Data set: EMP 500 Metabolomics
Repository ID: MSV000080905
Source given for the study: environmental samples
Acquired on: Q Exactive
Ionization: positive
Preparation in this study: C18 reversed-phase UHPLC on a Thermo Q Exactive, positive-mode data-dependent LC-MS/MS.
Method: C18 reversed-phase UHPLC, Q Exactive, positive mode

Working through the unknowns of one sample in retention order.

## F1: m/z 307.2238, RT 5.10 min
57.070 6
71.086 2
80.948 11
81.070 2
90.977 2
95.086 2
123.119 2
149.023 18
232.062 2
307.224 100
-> The ion is C17H32NaO3+. Another ion of the same compound would help confirm this.

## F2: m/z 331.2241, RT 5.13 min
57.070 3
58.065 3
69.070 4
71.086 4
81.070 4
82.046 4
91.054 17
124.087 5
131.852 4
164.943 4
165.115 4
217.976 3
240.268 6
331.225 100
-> The ion is C19H32NaO3+. Another ion of the same compound would help confirm this.

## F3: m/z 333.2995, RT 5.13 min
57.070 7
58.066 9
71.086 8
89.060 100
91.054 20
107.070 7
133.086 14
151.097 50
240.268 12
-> Tentatively 2-[2-(2-tridecoxyethoxy)ethoxy]ethanol, CCCCCCCCCCCCCOCCOCCOCCO or a related isomer (C19H40O4, [M+H]+). Class: Organooxygen compounds.
Chance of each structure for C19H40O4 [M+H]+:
- 0.60 2-[2-(2-tridecoxyethoxy)ethoxy]ethanol, CCCCCCCCCCCCCOCCOCCOCCO
- 0.04 2-[2-[2-(11-methyldodecoxy)ethoxy]ethoxy]ethanol, CC(C)CCCCCCCCCCOCCOCCOCCO
- 0.36 not listed
Peak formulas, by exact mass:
- 151.097 C6H15O4+
- 107.070 C4H11O3+
- 91.054 C7H7+
- 71.086 C5H11+
- 57.070 C4H9+

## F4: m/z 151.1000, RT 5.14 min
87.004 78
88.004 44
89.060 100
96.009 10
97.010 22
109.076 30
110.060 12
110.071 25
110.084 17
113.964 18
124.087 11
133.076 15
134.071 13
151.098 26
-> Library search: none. No confident formula. Low-mass fragments fit 134.071 C7H8N3+, 124.087 C6H10N3+, 110.060 C6H8NO+.

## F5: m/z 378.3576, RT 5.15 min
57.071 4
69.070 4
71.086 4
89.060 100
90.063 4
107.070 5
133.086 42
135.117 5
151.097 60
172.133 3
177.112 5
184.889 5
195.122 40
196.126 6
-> Ion formula probably C21H48NO4+.
Chance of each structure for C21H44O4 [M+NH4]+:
- 0.47 2-[2-(2-pentadecoxyethoxy)ethoxy]ethanol, CCCCCCCCCCCCCCCOCCOCCOCCO
- 0.53 not listed
Peak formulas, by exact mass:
- 151.097 C6H15O4+
- 135.117 C10H15+
- 107.070 C4H11O3+

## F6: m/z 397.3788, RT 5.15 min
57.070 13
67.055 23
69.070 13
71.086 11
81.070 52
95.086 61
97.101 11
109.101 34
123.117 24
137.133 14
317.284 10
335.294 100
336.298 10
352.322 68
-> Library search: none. Candidate ion formulas, none certain: C24H49N2O2+ 0.28. Mass differences fit C2H7N to 352.322. Low-mass fragments fit 137.133 C10H17+, 123.117 C9H15+, 109.101 C8H13+, 97.101 C7H13+, 95.086 C7H11+, 81.070 C6H9+, 71.086 C5H11+, 69.070 C5H9+, 67.055 C5H7+, 57.070 C4H9+.

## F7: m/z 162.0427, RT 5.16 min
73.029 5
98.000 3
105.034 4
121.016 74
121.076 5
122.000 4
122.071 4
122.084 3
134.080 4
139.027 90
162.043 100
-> Probably not a sample metabolite as such: calcium adduct ion, CaC2H10N4O2+.

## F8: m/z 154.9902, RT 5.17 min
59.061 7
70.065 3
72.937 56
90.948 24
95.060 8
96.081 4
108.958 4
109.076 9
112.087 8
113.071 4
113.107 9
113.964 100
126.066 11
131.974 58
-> Likely inorganic or metal-containing ion.
